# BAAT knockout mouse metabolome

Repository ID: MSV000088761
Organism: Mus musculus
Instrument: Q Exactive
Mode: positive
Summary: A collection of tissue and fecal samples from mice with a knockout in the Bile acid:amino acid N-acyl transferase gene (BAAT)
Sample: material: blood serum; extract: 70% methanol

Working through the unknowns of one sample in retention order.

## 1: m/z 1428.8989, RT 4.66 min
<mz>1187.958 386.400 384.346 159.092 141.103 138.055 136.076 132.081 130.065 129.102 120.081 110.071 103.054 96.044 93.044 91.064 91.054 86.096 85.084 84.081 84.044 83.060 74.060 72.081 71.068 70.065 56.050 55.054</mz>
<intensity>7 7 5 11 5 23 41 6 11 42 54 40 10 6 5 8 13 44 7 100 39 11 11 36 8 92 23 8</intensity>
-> Small ions: 159.092 C10H11N2+, 141.103 C7H13N2O+, 138.055 C7H8NO2+, 136.076 C8H10NO+, 130.065 C9H8N+, 129.102 C6H13N2O+, 120.081 C8H10N+, 110.071 C5H8N3+, 103.054 C8H7+, 96.044 C5H6NO+, 93.044 C5H5N2+, 91.054 C7H7+, 86.096 C5H12N+, 84.081 C5H10N+, 84.044 C4H6NO+, 83.060 C4H7N2+, 74.060 C3H8NO+, 72.081 C4H10N+, 70.065 C4H8N+, 56.050 C3H6N+, 55.054 C4H7+. Often a marker: 136.076 (tyrosine immonium), 120.081 (phenylalanine immonium), 110.071 (histidine immonium); isomers are possible.

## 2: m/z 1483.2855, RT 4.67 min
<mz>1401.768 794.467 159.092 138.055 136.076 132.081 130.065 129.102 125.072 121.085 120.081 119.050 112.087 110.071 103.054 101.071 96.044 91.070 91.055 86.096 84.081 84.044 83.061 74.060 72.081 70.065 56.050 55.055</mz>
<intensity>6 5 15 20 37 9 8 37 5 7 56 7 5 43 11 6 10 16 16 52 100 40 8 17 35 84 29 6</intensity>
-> Small ions: 138.055 C7H8NO2+, 136.076 C8H10NO+, 132.081 C9H10N+, 130.065 C9H8N+, 129.102 C6H13N2O+, 120.081 C8H10N+, 112.087 C5H10N3+, 110.071 C5H8N3+, 103.054 C8H7+, 101.071 C4H9N2O+, 96.044 C5H6NO+, 91.055 C7H7+, 86.096 C5H12N+, 84.081 C5H10N+, 84.044 C4H6NO+, 83.061 C4H7N2+, 74.060 C3H8NO+, 72.081 C4H10N+, 70.065 C4H8N+, 56.050 C3H6N+, 55.055 C4H7+. Often a marker: 136.076 (tyrosine immonium), 120.081 (phenylalanine immonium), 110.071 (histidine immonium); isomers are possible.

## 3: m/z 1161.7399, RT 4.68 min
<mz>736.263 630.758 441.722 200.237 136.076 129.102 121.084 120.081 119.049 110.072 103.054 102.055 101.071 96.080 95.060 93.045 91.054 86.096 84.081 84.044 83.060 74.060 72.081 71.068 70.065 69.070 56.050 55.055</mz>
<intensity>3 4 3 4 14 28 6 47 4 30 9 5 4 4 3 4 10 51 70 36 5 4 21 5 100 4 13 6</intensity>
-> Small ions: 136.076 C8H10NO+, 129.102 C6H13N2O+, 120.081 C8H10N+, 110.072 C5H8N3+, 103.054 C8H7+, 102.055 C4H8NO2+, 91.054 C7H7+, 86.096 C5H12N+, 84.081 C5H10N+, 84.044 C4H6NO+, 83.060 C4H7N2+, 72.081 C4H10N+, 70.065 C4H8N+, 56.050 C3H6N+, 55.055 C4H7+. Often a marker: 120.081 (phenylalanine immonium), 110.072 (histidine immonium), 86.096 (leucine or isoleucine immonium); isomers are possible.

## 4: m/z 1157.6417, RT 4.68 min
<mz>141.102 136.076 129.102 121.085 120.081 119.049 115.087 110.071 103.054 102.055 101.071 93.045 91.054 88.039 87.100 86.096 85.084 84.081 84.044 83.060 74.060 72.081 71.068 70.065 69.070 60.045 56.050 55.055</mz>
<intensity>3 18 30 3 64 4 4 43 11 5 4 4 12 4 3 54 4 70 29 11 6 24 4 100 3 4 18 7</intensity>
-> Small ions: 136.076 C8H10NO+, 129.102 C6H13N2O+, 120.081 C8H10N+, 110.071 C5H8N3+, 103.054 C8H7+, 91.054 C7H7+, 86.096 C5H12N+, 84.081 C5H10N+, 84.044 C4H6NO+, 83.060 C4H7N2+, 74.060 C3H8NO+, 72.081 C4H10N+, 70.065 C4H8N+, 56.050 C3H6N+, 55.055 C4H7+. Often a marker: 136.076 (tyrosine immonium), 120.081 (phenylalanine immonium), 110.071 (histidine immonium); isomers are possible.

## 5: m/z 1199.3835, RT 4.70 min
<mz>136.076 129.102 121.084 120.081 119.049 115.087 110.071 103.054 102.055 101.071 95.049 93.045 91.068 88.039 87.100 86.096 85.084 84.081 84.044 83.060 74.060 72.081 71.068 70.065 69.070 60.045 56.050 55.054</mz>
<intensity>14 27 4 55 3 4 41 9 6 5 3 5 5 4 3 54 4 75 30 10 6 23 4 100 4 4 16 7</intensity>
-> Small ions: 136.076 C8H10NO+, 129.102 C6H13N2O+, 120.081 C8H10N+, 110.071 C5H8N3+, 103.054 C8H7+, 102.055 C4H8NO2+, 101.071 C4H9N2O+, 86.096 C5H12N+, 84.081 C5H10N+, 84.044 C4H6NO+, 83.060 C4H7N2+, 74.060 C3H8NO+, 72.081 C4H10N+, 70.065 C4H8N+, 56.050 C3H6N+, 55.054 C4H7+. Often a marker: 120.081 (phenylalanine immonium), 110.071 (histidine immonium), 86.096 (leucine or isoleucine immonium); isomers are possible.

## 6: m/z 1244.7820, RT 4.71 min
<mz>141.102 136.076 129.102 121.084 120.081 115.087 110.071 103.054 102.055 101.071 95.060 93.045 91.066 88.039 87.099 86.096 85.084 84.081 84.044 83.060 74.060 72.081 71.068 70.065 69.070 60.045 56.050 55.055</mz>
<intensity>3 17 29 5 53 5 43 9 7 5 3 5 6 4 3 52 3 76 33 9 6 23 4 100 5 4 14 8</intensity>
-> Small ions: 136.076 C8H10NO+, 129.102 C6H13N2O+, 120.081 C8H10N+, 110.071 C5H8N3+, 103.054 C8H7+, 102.055 C4H8NO2+, 101.071 C4H9N2O+, 93.045 C5H5N2+, 86.096 C5H12N+, 84.081 C5H10N+, 84.044 C4H6NO+, 83.060 C4H7N2+, 74.060 C3H8NO+, 72.081 C4H10N+, 70.065 C4H8N+, 69.070 C5H9+, 56.050 C3H6N+, 55.055 C4H7+. Often a marker: 136.076 (tyrosine immonium), 120.081 (phenylalanine immonium), 110.071 (histidine immonium); isomers are possible.

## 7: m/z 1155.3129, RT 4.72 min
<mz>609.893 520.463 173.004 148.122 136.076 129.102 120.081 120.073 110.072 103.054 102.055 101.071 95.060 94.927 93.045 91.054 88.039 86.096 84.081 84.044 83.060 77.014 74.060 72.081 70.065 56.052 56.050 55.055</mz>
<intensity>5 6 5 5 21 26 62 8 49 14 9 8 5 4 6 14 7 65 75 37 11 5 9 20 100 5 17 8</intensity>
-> Small ions: 136.076 C8H10NO+, 129.102 C6H13N2O+, 120.081 C8H10N+, 110.072 C5H8N3+, 103.054 C8H7+, 102.055 C4H8NO2+, 101.071 C4H9N2O+, 93.045 C5H5N2+, 91.054 C7H7+, 88.039 C3H6NO2+, 86.096 C5H12N+, 84.081 C5H10N+, 84.044 C4H6NO+, 83.060 C4H7N2+, 74.060 C3H8NO+, 72.081 C4H10N+, 70.065 C4H8N+, 56.050 C3H6N+, 55.055 C4H7+. Often a marker: 136.076 (tyrosine immonium), 120.081 (phenylalanine immonium), 110.072 (histidine immonium); isomers are possible.

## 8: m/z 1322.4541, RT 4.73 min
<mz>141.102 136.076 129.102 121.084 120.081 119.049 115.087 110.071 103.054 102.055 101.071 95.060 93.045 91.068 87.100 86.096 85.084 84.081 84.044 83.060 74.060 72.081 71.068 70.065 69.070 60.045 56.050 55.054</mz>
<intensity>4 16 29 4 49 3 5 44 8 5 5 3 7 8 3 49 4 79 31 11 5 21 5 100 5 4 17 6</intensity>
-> Small ions: 136.076 C8H10NO+, 129.102 C6H13N2O+, 120.081 C8H10N+, 110.071 C5H8N3+, 103.054 C8H7+, 102.055 C4H8NO2+, 93.045 C5H5N2+, 86.096 C5H12N+, 84.081 C5H10N+, 84.044 C4H6NO+, 83.060 C4H7N2+, 72.081 C4H10N+, 70.065 C4H8N+, 56.050 C3H6N+, 55.054 C4H7+. Often a marker: 136.076 (tyrosine immonium), 120.081 (phenylalanine immonium), 110.071 (histidine immonium); isomers are possible.

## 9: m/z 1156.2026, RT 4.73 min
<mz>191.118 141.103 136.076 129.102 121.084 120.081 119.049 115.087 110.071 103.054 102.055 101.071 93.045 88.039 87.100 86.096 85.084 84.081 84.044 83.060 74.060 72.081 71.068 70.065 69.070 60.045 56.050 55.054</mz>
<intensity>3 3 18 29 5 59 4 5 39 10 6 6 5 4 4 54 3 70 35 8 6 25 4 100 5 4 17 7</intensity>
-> Small ions: 136.076 C8H10NO+, 129.102 C6H13N2O+, 120.081 C8H10N+, 115.087 C5H11N2O+, 110.071 C5H8N3+, 103.054 C8H7+, 102.055 C4H8NO2+, 101.071 C4H9N2O+, 86.096 C5H12N+, 84.081 C5H10N+, 84.044 C4H6NO+, 83.060 C4H7N2+, 74.060 C3H8NO+, 72.081 C4H10N+, 70.065 C4H8N+, 56.050 C3H6N+, 55.054 C4H7+. Often a marker: 136.076 (tyrosine immonium), 120.081 (phenylalanine immonium), 110.071 (histidine immonium); isomers are possible.

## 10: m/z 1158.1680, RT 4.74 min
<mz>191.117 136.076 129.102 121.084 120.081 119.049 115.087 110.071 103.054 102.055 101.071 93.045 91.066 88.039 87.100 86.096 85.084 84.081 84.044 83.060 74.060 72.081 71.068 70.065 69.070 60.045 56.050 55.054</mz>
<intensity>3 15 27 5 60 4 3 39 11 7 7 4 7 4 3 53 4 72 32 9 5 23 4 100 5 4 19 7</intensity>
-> Small ions: 136.076 C8H10NO+, 129.102 C6H13N2O+, 120.081 C8H10N+, 110.071 C5H8N3+, 103.054 C8H7+, 102.055 C4H8NO2+, 101.071 C4H9N2O+, 86.096 C5H12N+, 84.081 C5H10N+, 84.044 C4H6NO+, 83.060 C4H7N2+, 72.081 C4H10N+, 70.065 C4H8N+, 56.050 C3H6N+, 55.054 C4H7+. Often a marker: 120.081 (phenylalanine immonium), 110.071 (histidine immonium), 86.096 (leucine or isoleucine immonium); isomers are possible.

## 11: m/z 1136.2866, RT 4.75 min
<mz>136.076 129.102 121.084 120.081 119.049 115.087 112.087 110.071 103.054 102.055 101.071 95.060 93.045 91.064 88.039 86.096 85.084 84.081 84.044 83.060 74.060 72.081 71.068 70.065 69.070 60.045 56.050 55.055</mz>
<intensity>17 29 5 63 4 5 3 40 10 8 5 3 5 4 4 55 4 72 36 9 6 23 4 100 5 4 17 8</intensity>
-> Small ions: 136.076 C8H10NO+, 129.102 C6H13N2O+, 120.081 C8H10N+, 110.071 C5H8N3+, 103.054 C8H7+, 102.055 C4H8NO2+, 93.045 C5H5N2+, 86.096 C5H12N+, 84.081 C5H10N+, 84.044 C4H6NO+, 83.060 C4H7N2+, 74.060 C3H8NO+, 72.081 C4H10N+, 70.065 C4H8N+, 56.050 C3H6N+, 55.055 C4H7+. Often a marker: 136.076 (tyrosine immonium), 120.081 (phenylalanine immonium), 110.071 (histidine immonium); isomers are possible.

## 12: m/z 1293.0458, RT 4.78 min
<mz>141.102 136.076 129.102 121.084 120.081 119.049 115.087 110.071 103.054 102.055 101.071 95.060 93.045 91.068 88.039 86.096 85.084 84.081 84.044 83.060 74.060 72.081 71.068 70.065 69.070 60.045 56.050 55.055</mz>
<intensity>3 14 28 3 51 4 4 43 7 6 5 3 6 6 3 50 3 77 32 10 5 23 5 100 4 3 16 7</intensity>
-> Small ions: 136.076 C8H10NO+, 129.102 C6H13N2O+, 120.081 C8H10N+, 110.071 C5H8N3+, 103.054 C8H7+, 102.055 C4H8NO2+, 93.045 C5H5N2+, 86.096 C5H12N+, 84.081 C5H10N+, 84.044 C4H6NO+, 83.060 C4H7N2+, 72.081 C4H10N+, 70.065 C4H8N+, 56.050 C3H6N+, 55.055 C4H7+. Often a marker: 120.081 (phenylalanine immonium), 110.071 (histidine immonium), 86.096 (leucine or isoleucine immonium); isomers are possible.

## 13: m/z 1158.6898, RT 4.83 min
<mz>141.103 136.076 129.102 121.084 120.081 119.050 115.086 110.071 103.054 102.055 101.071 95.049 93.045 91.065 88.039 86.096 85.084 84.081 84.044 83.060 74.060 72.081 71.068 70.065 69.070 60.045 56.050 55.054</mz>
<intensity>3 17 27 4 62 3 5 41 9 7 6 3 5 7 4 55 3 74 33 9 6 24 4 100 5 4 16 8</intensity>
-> Small ions: 136.076 C8H10NO+, 129.102 C6H13N2O+, 120.081 C8H10N+, 115.086 C5H11N2O+, 110.071 C5H8N3+, 103.054 C8H7+, 102.055 C4H8NO2+, 101.071 C4H9N2O+, 93.045 C5H5N2+, 86.096 C5H12N+, 84.081 C5H10N+, 84.044 C4H6NO+, 83.060 C4H7N2+, 74.060 C3H8NO+, 72.081 C4H10N+, 70.065 C4H8N+, 69.070 C5H9+, 56.050 C3H6N+, 55.054 C4H7+. Often a marker: 136.076 (tyrosine immonium), 120.081 (phenylalanine immonium), 110.071 (histidine immonium); isomers are possible.

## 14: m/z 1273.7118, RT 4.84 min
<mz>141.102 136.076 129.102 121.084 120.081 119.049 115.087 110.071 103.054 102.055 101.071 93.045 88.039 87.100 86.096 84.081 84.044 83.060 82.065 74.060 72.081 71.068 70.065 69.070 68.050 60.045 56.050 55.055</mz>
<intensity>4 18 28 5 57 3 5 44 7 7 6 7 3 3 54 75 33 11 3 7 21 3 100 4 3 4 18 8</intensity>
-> Small ions: 136.076 C8H10NO+, 129.102 C6H13N2O+, 120.081 C8H10N+, 110.071 C5H8N3+, 103.054 C8H7+, 102.055 C4H8NO2+, 101.071 C4H9N2O+, 93.045 C5H5N2+, 86.096 C5H12N+, 84.081 C5H10N+, 84.044 C4H6NO+, 83.060 C4H7N2+, 74.060 C3H8NO+, 72.081 C4H10N+, 70.065 C4H8N+, 56.050 C3H6N+, 55.055 C4H7+. Often a marker: 136.076 (tyrosine immonium), 120.081 (phenylalanine immonium), 110.071 (histidine immonium); isomers are possible.

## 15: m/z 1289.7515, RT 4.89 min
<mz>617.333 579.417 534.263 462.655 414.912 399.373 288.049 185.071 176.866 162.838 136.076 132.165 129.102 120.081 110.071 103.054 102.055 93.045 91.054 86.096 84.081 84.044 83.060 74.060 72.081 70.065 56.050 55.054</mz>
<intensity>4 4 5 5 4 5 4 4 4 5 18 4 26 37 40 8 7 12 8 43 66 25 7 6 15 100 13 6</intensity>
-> Small ions: 136.076 C8H10NO+, 129.102 C6H13N2O+, 120.081 C8H10N+, 110.071 C5H8N3+, 103.054 C8H7+, 102.055 C4H8NO2+, 93.045 C5H5N2+, 91.054 C7H7+, 86.096 C5H12N+, 84.081 C5H10N+, 84.044 C4H6NO+, 83.060 C4H7N2+, 74.060 C3H8NO+, 72.081 C4H10N+, 70.065 C4H8N+, 56.050 C3H6N+, 55.054 C4H7+. Often a marker: 136.076 (tyrosine immonium), 120.081 (phenylalanine immonium), 110.071 (histidine immonium); isomers are possible.
